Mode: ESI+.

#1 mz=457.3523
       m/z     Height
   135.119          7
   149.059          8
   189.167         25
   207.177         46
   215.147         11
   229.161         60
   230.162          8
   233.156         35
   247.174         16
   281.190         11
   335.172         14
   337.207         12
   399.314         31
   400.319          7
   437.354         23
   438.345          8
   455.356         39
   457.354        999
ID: The ion is C24H50NaO6+. Another ion of the same compound would help confirm this. Retention 457 s.

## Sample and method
Organism or sample type: Homo sapiens
Instrument: maXis
Preparation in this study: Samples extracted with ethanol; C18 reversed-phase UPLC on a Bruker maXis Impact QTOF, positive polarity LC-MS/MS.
Method: C18 RP-UPLC maXis Impact positive mode
Clinical group: healthy late preterm infant
Material: feces
